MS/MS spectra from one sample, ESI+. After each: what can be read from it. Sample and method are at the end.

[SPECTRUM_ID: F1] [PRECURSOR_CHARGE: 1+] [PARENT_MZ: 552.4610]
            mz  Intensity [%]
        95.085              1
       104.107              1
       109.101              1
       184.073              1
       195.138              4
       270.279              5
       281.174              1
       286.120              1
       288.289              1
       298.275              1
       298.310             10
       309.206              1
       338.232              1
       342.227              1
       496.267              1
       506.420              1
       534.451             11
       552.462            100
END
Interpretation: Mass differences fit H2O to 534.451. Ion formula probably C33H62NO5+. A better scan would help confirm this. Estimated probability 0.77. RT = 27.0 min

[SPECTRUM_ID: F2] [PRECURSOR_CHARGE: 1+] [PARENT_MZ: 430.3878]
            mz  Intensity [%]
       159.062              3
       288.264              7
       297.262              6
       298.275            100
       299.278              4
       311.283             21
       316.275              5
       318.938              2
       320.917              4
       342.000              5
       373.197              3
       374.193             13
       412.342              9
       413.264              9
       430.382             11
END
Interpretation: Ion formula probably C25H52NO4+. RT = 27.2 min

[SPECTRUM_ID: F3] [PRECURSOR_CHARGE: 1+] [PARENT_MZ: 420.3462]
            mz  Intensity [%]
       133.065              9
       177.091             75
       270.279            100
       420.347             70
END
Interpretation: Peaks explained: 270.279 C17H36NO+, 177.091 C11H13O2+, 133.065 C9H9O+. Ion formula probably C26H46NO3+. Estimated probability 0.79. RT = 27.3 min

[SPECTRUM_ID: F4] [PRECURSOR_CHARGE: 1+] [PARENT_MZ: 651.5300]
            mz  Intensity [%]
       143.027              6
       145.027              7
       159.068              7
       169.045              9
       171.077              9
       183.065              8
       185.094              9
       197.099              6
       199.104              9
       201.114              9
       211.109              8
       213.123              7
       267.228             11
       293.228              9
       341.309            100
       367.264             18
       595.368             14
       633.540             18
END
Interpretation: The ion is C43H71O4+. A better scan would help confirm this. Some main peaks are unassigned, so the spectrum may be mixed. RT = 27.3 min

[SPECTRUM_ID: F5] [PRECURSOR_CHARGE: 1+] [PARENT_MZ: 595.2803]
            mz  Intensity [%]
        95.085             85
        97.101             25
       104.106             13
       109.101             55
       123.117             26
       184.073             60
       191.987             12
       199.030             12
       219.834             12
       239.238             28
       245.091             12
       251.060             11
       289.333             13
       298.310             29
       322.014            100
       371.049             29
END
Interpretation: Fragments with one fitting formula: 123.117 C9H15+, 109.101 C8H13+, 97.101 C7H13+, 95.085 C7H11+. No formula scored well. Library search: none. RT = 27.6 min

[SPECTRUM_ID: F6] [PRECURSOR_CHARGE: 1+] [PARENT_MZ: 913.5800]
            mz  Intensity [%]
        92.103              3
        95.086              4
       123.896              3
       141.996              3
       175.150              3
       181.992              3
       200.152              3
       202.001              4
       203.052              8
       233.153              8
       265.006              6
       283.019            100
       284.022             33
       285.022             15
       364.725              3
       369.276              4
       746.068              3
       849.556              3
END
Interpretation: Main product ions: 283.019 C6H13NaO9P+, 233.153 C15H21O2+, 203.052 C6H12NaO6+. C47H87NaO13P+; most likely C47H87O13P as [M+Na]+. No structure assigned. Estimated probability 0.77. RT = 27.9 min

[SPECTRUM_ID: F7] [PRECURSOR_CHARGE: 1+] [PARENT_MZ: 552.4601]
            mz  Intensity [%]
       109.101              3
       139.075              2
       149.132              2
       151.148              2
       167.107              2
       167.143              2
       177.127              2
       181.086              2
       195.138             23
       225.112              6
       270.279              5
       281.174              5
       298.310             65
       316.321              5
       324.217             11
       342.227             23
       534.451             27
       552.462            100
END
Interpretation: Mass differences fit H2O to 534.451. Ion formula probably C33H62NO5+. A better scan would help confirm this. Estimated probability 0.67. RT = 28.0 min

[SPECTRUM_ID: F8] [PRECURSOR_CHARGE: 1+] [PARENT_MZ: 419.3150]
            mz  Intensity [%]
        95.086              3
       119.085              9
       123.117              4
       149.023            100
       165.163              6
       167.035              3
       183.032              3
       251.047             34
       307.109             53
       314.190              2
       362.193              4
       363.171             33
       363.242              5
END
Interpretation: Main product ions: 165.163 C12H21+, 149.023 C8H5O3+, 119.085 C9H11+. C26H43O4+; most likely C26H42O4 as [M+H]+. No structure assigned. RT = 28.1 min

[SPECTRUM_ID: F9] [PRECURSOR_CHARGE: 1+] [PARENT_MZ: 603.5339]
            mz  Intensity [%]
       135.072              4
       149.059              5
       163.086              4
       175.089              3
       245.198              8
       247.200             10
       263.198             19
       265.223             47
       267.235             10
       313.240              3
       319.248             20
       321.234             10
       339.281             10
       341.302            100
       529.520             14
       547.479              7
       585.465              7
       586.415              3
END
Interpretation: Ion formula probably C39H71O4+. RT = 28.4 min

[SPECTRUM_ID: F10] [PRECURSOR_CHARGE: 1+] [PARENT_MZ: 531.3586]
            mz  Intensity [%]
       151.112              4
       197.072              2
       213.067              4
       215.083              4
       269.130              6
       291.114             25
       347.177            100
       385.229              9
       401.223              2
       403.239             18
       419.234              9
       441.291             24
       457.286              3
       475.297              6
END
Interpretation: Assigned ions: 403.239 C24H36O3P+, 347.177 C20H28O3P+, 291.114 C16H20O3P+. C32H52O4P+; most likely C32H51O4P as [M+H]+. No structure assigned. Likely class: Benzene and substituted derivatives. Estimated probability 0.74. RT = 28.4 min.
Candidates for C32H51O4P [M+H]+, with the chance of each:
- 0.15 CC(C)(C)c1ccc(OP(OCCCCO)Oc2ccc(C(C)(C)C)cc2C(C)(C)C)c(C(C)(C)C)c1 (in silico)
- 0.85 not listed

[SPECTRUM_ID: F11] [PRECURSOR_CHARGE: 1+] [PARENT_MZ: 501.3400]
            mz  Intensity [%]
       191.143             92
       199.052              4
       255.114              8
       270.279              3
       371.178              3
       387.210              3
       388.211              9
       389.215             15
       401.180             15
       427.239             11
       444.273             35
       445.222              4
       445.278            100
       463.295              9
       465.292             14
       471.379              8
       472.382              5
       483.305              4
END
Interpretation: Mass differences fit C4H8 to 445.278. Tentative formulas, best first: C27H49O8+ 0.20. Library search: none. RT = 28.6 min

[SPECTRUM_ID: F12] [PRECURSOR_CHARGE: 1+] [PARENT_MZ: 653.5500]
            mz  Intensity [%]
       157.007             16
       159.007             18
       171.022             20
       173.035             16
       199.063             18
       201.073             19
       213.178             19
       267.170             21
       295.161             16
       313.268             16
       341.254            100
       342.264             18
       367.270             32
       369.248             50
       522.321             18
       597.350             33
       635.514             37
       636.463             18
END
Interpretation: The ion is C43H73O4+. A better scan would help confirm this. Some main peaks are unassigned, so the spectrum may be mixed. RT = 28.6 min

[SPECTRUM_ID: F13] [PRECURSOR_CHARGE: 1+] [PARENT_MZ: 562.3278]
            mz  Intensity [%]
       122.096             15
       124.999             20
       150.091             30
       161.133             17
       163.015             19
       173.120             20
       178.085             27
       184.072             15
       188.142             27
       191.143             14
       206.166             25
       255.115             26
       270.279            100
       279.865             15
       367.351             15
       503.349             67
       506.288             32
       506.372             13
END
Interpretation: Fragments with one fitting formula: 161.133 C12H17+, 122.096 C8H12N+. No formula scored well. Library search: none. RT = 28.8 min

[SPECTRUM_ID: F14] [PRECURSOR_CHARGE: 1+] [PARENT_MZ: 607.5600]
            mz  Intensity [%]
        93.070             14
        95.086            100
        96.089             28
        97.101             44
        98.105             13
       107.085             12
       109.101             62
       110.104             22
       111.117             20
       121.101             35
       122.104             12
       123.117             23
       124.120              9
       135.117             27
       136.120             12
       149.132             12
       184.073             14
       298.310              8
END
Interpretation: Fragments with one fitting formula: 135.117 C10H15+, 121.101 C9H13+, 109.101 C8H13+, 97.101 C7H13+, 95.086 C7H11+. No formula scored well. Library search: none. RT = 28.9 min

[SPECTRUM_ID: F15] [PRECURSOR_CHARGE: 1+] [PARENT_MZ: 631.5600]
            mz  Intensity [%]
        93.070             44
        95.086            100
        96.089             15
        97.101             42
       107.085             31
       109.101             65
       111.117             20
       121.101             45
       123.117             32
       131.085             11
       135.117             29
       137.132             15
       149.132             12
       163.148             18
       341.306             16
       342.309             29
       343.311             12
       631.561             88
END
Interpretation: Fragments with one fitting formula: 121.101 C9H13+, 109.101 C8H13+, 97.101 C7H13+, 95.086 C7H11+, 93.070 C7H9+. Tentative formulas, best first: C36H75N2O6+ 0.13. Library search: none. RT = 28.9 min

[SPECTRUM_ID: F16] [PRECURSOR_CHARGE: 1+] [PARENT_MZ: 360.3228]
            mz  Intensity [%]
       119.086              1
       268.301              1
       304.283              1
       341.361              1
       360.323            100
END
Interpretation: The ion is C22H43NNaO+. This ion alone may not settle the call. RT = 29.0 min

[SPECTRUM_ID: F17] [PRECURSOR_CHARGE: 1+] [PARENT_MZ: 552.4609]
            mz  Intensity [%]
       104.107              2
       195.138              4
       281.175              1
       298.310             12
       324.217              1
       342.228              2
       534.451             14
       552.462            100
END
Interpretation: Mass differences fit H2O to 534.451. Ion formula probably C33H62NO5+. A better scan would help confirm this. Estimated probability 0.76. RT = 29.0 min

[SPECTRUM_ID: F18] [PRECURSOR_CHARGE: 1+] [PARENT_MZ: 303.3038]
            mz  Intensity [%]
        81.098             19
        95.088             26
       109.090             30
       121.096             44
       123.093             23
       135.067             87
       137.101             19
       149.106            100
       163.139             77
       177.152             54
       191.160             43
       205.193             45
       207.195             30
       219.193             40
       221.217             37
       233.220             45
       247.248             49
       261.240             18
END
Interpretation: The ion is C22H39+. A better scan would help confirm this. Some main peaks are unassigned, so the spectrum may be mixed. RT = 29.1 min

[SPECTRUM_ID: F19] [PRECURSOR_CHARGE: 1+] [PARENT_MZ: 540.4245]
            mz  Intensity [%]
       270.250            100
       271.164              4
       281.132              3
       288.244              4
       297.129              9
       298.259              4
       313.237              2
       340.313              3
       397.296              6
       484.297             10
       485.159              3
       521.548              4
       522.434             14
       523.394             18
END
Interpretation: Ion formula probably C31H58NO6+. A better scan would help confirm this. Some main peaks are unassigned, so the spectrum may be mixed. RT = 29.1 min

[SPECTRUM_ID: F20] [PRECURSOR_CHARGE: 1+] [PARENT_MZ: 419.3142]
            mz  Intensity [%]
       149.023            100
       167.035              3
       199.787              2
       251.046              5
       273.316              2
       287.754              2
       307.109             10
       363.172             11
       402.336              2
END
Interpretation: C26H43O4+; most likely C26H42O4 as [M+H]+. No structure assigned. Likely class: Benzene and substituted derivatives. Estimated probability 0.70. RT = 29.1 min.
Candidates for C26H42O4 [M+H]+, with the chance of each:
- 0.12 Diisononyl phthalate, CC(C)CCCCCCOC(=O)c1ccccc1C(=O)OCCCCCCC(C)C
- 0.06 2-O-butan-2-yl 1-O-tetradecyl benzene-1,2-dicarboxylate, CCCCCCCCCCCCCCOC(=O)c1ccccc1C(=O)OC(C)CC
- 0.05 Octyl decyl phthalate, CCCCCCCCCCOC(=O)c1ccccc1C(=O)OCCCCCCCC
- 0.04 Dinonyl phthalate, CCCCCCCCCOC(=O)c1ccccc1C(=O)OCCCCCCCCC
- 0.03 1-O-dodecyl 2-O-(4-methylpentyl) benzene-1,2-dicarboxylate, CCCCCCCCCCCCOC(=O)c1ccccc1C(=O)OCCCC(C)C
- 0.70 not listed

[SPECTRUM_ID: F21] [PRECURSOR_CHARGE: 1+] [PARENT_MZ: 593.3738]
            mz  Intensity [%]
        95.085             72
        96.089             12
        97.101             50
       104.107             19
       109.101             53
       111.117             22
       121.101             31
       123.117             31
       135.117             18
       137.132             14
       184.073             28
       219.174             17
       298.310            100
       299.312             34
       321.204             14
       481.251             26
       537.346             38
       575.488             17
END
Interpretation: Fragments with one fitting formula: 123.117 C9H15+, 121.101 C9H13+, 109.101 C8H13+, 97.101 C7H13+, 95.085 C7H11+. No formula scored well. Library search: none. RT = 29.3 min

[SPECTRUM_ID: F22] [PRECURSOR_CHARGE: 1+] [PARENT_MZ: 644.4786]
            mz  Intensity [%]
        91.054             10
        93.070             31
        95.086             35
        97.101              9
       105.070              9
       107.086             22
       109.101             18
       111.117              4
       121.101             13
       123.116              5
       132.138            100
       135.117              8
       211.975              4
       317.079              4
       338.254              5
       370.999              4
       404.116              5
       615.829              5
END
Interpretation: Fragments with one fitting formula: 132.138 C7H18NO+, 109.101 C8H13+, 107.086 C8H11+, 95.086 C7H11+, 93.070 C7H9+. No formula scored well. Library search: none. RT = 29.3 min

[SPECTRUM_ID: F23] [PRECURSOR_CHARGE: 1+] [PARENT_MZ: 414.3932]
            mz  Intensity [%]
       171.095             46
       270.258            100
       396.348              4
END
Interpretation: Ion formula probably C25H52NO3+. A better scan would help confirm this. Some main peaks are unassigned, so the spectrum may be mixed. RT = 29.7 min

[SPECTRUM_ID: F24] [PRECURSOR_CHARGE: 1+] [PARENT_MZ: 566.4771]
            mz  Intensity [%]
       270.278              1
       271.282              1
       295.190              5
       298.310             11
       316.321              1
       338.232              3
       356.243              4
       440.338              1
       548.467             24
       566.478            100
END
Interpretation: Mass differences fit H2O to 548.467. Ion formula probably C34H64NO5+. A better scan would help confirm this. Estimated probability 0.78. RT = 29.8 min

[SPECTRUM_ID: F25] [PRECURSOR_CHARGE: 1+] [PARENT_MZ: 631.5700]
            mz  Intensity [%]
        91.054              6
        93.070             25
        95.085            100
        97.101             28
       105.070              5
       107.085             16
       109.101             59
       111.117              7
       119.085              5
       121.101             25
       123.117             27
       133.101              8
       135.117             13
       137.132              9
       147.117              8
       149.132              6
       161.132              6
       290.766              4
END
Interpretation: Fragments with one fitting formula: 123.117 C9H15+, 121.101 C9H13+, 109.101 C8H13+, 97.101 C7H13+, 95.085 C7H11+. No formula scored well. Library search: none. RT = 30.0 min

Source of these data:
Species: Homo sapiens
Instrument: LTQ Orbitrap Velos
Preparation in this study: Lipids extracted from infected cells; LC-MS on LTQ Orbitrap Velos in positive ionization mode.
Treatment: mock infection
Material: cells
Method: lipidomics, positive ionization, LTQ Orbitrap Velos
Dose: MOI 5
Strain: 2B4
Time: 12 h post-infection
Dataset: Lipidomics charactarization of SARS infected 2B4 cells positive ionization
